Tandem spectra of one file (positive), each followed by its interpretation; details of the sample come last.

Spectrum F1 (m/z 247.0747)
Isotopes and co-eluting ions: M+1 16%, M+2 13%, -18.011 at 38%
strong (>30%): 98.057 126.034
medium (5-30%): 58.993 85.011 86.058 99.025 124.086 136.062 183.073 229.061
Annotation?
Not annotated. Elutes at 220 s.

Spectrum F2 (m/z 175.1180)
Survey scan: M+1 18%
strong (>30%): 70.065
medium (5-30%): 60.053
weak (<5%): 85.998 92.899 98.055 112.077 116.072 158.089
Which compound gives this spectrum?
Tentatively Arginine, NC(N)=NCCCC(N)C(=O)O or a related isomer (C6H14N4O2, [M+H]+). Confidence 0.55. Elutes at 223 s.
Peaks: 70.065 C4H8N+
Ranked candidates for C6H14N4O2 [M+H]+: Arginine, NC(N)=NCCCC(N)C(=O)O (44%) | other (56%)

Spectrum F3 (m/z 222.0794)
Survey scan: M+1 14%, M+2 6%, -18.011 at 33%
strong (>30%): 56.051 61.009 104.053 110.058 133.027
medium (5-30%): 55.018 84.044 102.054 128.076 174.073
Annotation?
Ion C8H16NO4S+, likely [M+H]+ of C8H15NO4S; structure open. Elutes at 215 s.

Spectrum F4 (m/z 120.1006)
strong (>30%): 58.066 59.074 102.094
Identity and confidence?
The ion is C5H14NO2+. Confidence 1.00. The spectrum may be mixed. Elutes at 219 s.
Peaks: 58.066 C3H8N+ (loss of C2H6O2)
Ranked candidates for C5H13NO2 [M+H]+: 1-hydroxy-2-(trimethylazaniumyl)ethanolate, C[N+](C)(C)CC([O-])O (28%) | other (72%)

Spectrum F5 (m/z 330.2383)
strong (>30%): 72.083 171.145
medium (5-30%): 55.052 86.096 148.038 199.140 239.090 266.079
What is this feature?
The ion is C16H32N3O4+. This scan alone may not settle the call. Some main peaks are unassigned, so the spectrum may be mixed. Elutes at 221 s.

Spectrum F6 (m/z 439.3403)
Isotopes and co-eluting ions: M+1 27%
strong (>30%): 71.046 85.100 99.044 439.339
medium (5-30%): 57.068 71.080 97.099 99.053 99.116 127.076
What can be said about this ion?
The ion is C26H47O5+. This scan alone may not settle the call. Confidence 0.95. Elutes at 221 s.
Peaks: 57.068 C4H9+ | 85.100 C6H13+ | 99.044 C5H7O2+ | 99.116 C7H15+ | 127.076 C7H11O2+ | 439.339 C26H47O5+ precursor

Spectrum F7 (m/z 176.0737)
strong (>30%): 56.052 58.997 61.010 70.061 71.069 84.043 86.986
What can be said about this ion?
The ion is C7H14NO2S+. Some main peaks are unassigned, so the spectrum may be mixed. Elutes at 215 s.

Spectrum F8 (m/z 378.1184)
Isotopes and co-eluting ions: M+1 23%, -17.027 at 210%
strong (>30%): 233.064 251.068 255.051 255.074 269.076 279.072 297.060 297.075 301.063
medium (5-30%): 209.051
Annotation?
Tentative composition C18H20NO8+. This scan alone may not settle the call. Confidence 0.78. Elutes at 221 s.
Peaks: 233.064 C9H13O7+ | 251.068 C16H11O3+ | 255.051 C11H11O7+ | 297.060 C13H13O8+ (loss of C5H7N) | 297.075 C17H13O5+ (loss of CH7NO3)

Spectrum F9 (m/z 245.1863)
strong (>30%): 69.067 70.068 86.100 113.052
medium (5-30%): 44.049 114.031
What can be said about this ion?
Tentative composition C12H25N2O3+. This scan alone may not settle the call. Some main peaks are unassigned, so the spectrum may be mixed. Elutes at 218 s.

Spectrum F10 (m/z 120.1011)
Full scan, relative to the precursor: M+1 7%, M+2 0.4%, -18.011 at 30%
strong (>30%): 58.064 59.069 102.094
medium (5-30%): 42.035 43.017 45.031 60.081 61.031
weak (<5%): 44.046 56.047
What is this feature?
The ion is C5H14NO2+. This scan alone may not settle the call. Elutes at 222 s.

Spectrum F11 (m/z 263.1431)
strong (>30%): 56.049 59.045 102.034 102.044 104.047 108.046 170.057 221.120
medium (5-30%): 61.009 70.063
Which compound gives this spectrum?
Low-mass fragments fit 56.049 C3H6N+. The spectrum may be mixed. Elutes at 219 s.

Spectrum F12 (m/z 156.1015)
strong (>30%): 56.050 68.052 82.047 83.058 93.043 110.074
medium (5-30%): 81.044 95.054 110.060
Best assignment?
Tentative composition C8H14NO2+. Some main peaks are unassigned, so the spectrum may be mixed. The spectrum may be mixed. Elutes at 217 s.

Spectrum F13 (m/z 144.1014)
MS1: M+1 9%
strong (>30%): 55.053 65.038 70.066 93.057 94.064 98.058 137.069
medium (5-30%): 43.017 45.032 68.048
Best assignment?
Tentative composition C7H14NO2+. Confidence 0.62. Elutes at 223 s.
Peaks: 43.017 C2H3O+ | 45.032 C2H5O+ (loss of C5H9NO) | 55.053 C4H7+ (loss of C3H7NO2) | 65.038 C5H5+ (loss of C2H9NO2) | 68.048 C4H6N+ (loss of C3H8O2) | 70.066 C4H8N+ (loss of C3H6O2) | 94.064 C6H8N+ (loss of CH6O2)

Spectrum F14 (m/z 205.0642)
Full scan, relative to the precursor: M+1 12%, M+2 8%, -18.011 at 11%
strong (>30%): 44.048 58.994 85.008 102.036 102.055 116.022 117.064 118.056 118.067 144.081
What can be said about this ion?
Ion C7H13N2O3S+, likely [M+H]+ of C7H12N2O3S; structure open. This scan alone may not settle the call. Confidence 0.73. Elutes at 221 s.
Peaks: 44.048 C2H6N+ | 58.994 C2H3S+ | 102.036 C4H8NS+ | 102.055 C4H8NO2+
Ranked candidates for C7H12N2O3S [M+H]+: 2-[(2-methyl-1,3-thiazolidine-4-carbonyl)amino]acetic acid, CC1NC(C(=O)NCC(=O)O)CS1 (22%) | C=CSCC(N)C(=O)NCC(=O)O (in silico) (4%) | other (74%)

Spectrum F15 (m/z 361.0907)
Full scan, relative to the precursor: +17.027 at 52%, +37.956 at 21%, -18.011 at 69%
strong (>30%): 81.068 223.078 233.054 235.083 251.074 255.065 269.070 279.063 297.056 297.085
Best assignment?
Tentative composition C18H17O8+. This ion alone may not settle the call. Some main peaks are unassigned, so the spectrum may be mixed. Elutes at 221 s.

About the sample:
Sample origin: Homo sapiens
Instrument: ABI Sciex 6600 TripleTOF
Material: Cultured cells
Genotype: circLARP2 knockout
Strain: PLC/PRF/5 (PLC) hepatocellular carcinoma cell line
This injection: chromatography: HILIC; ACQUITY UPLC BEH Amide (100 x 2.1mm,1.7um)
Data set: A Mammalian Conserved Circular RNA CircLARP2 Regulates Hepatocellular Carcinoma Metastasis and Lipid Metabolism (Part 1)
